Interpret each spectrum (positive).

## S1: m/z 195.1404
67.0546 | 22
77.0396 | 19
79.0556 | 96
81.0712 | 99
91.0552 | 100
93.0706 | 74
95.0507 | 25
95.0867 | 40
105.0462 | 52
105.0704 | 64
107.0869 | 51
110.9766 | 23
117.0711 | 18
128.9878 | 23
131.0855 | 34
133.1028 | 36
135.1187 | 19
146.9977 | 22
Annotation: Ion C12H19O2+, likely [M+H-H2O]+ of C12H20O3; structure open. This scan alone may not settle the call. Estimated probability 0.71. Observed at 278 s.
Annotated peaks: 67.0546 C5H7+ loss of C7H12O2; 77.0396 C6H5+ loss of C6H14O2; 79.0556 C6H7+ loss of C6H12O2; 81.0712 C6H9+ loss of C6H10O2; 91.0552 C7H7+ loss of C5H12O2; 93.0706 C7H9+ loss of C5H10O2; 95.0507 C6H7O+ loss of C6H12O; 95.0867 C7H11+ loss of C5H8O2; 105.0704 C8H9+ loss of C4H10O2; 107.0869 C8H11+ loss of C4H8O2; 117.0711 C9H9+ loss of C3H10O2; 131.0855 C10H11+ loss of C2H8O2; 133.1028 C10H13+ loss of C2H6O2; 135.1187 C10H15+ loss of C2H4O2

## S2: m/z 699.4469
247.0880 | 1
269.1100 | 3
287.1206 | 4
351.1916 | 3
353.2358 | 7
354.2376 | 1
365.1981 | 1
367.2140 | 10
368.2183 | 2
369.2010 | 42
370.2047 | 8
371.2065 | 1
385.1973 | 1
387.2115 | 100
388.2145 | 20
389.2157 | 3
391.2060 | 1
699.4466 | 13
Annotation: Tentative formulas, best first: C34H68O12P+ (score 0.12, explains 100%). Observed at 279 s.

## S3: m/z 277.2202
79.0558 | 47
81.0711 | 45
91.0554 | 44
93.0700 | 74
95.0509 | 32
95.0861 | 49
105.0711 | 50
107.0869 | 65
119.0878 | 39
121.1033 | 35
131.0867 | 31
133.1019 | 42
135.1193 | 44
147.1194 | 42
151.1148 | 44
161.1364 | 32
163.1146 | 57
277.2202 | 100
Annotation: The ion is C18H29O2+. This scan alone may not settle the call. Estimated probability 0.98. Observed at 279 s.
Annotated peaks: 79.0558 C6H7+ loss of C12H22O2; 81.0711 C6H9+ loss of C12H20O2; 91.0554 C7H7+ loss of C11H22O2; 93.0700 C7H9+ loss of C11H20O2; 95.0509 C6H7O+ loss of C12H22O; 95.0861 C7H11+ loss of C11H18O2; 105.0711 C8H9+ loss of C10H20O2; 107.0869 C8H11+ loss of C10H18O2; 121.1033 C9H13+ loss of C9H16O2; 131.0867 C10H11+ loss of C8H18O2; 133.1019 C10H13+ loss of C8H16O2

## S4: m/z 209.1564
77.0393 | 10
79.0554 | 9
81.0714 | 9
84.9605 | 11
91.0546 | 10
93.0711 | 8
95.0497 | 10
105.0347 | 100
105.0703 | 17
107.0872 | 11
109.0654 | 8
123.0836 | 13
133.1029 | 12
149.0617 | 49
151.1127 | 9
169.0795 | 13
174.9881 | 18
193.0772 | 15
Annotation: The ion is C13H21O2+. This scan alone may not settle the call. Estimated probability 0.95. Observed at 284 s.
Annotated peaks: 77.0393 C6H5+ loss of C7H16O2; 79.0554 C6H7+ loss of C7H14O2; 81.0714 C6H9+ loss of C7H12O2; 91.0546 C7H7+ loss of C6H14O2; 93.0711 C7H9+ loss of C6H12O2; 95.0497 C6H7O+ loss of C7H14O; 105.0347 C7H5O+ loss of C6H16O; 105.0703 C8H9+ loss of C5H12O2; 107.0872 C8H11+ loss of C5H10O2; 109.0654 C7H9O+ loss of C6H12O; 133.1029 C10H13+ loss of C3H8O2; 151.1127 C10H15O+ loss of C3H6O

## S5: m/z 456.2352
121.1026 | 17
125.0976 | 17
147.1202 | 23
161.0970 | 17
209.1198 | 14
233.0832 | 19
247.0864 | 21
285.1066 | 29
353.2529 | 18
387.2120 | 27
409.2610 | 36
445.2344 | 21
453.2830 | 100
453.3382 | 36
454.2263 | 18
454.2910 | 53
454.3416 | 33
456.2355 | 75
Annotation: Small ions: 121.1026 C9H13+. Observed at 294 s.

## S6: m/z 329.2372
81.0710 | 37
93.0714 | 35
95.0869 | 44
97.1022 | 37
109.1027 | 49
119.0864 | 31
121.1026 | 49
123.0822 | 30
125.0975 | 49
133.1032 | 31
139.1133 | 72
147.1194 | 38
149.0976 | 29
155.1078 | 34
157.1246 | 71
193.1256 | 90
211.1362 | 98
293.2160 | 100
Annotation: Neutral losses: 2 H2O to 293.2160. Small ions: 121.1026 C9H13+, 109.1027 C8H13+, 97.1022 C7H13+, 95.0869 C7H11+, 93.0714 C7H9+, 81.0710 C6H9+. Observed at 297 s.

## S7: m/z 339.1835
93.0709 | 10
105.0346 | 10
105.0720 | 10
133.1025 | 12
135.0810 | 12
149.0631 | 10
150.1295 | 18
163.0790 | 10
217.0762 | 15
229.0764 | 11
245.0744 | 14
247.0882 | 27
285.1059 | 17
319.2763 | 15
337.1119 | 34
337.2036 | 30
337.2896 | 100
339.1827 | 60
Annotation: Small ions: 150.1295 C10H16N+, 93.0709 C7H9+. Observed at 298 s.

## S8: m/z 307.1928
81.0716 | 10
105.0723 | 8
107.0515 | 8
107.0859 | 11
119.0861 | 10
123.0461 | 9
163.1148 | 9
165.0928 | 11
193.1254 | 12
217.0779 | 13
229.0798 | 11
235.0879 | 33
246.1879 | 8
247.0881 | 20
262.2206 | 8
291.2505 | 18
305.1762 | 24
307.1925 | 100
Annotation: Small ions: 81.0716 C6H9+. Observed at 299 s.

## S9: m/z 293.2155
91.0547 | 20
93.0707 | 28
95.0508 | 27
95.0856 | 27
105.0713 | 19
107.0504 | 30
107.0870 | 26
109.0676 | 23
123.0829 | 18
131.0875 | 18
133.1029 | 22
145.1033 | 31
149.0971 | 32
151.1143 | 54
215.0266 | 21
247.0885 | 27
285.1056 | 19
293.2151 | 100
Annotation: Small ions: 107.0870 C8H11+, 93.0707 C7H9+. Observed at 299 s.

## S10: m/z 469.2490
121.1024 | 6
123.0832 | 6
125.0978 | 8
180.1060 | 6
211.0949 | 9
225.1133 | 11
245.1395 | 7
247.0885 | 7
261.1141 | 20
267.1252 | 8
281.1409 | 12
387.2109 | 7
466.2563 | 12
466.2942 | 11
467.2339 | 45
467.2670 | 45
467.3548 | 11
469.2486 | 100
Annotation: Small ions: 121.1024 C9H13+. Observed at 301 s.

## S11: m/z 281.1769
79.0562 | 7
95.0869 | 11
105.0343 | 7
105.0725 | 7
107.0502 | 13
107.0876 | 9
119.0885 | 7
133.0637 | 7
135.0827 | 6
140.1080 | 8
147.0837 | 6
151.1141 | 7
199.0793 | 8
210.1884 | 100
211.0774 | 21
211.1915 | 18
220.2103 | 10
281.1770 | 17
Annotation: Small ions: 107.0876 C8H11+, 95.0869 C7H11+, 79.0562 C6H7+. Observed at 303 s.

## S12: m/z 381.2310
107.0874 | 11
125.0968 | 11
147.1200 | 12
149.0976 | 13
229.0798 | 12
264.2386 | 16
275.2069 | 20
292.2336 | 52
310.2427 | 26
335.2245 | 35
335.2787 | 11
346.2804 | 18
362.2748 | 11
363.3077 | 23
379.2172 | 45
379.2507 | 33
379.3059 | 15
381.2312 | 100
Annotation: Neutral losses: CH2O2 to 335.2245. Small ions: 107.0874 C8H11+. Observed at 306 s.

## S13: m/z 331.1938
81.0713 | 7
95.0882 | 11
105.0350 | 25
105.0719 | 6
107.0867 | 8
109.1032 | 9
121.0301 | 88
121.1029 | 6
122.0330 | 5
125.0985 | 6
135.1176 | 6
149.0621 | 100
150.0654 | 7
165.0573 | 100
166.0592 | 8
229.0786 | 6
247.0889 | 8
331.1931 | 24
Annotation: Small ions: 135.1176 C10H15+, 121.1029 C9H13+, 109.1032 C8H13+, 107.0867 C8H11+, 81.0713 C6H9+. Observed at 308 s.

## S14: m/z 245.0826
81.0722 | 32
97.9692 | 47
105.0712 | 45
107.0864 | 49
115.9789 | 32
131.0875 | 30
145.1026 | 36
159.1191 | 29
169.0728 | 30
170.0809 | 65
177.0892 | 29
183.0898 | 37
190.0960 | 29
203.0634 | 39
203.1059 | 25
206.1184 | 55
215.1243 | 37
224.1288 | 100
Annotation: Small ions: 107.0864 C8H11+. Observed at 312 s.

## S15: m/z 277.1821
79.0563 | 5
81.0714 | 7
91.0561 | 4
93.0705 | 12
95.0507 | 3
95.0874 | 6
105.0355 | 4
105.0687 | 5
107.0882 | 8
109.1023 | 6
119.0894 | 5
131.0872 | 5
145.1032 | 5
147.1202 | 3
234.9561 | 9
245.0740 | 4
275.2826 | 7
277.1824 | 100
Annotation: Small ions: 109.1023 C8H13+, 95.0874 C7H11+, 81.0714 C6H9+, 79.0563 C6H7+. Observed at 314 s.

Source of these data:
Species: Homo sapiens
Instrument: impact
Sample: material: feces; method: C18 reverse phase, positive ESI, Bruker Maxis Impact; extract: methanol-water (1:1); clinical group: healthy
Data set: SEED Grants - - Fecal
Repository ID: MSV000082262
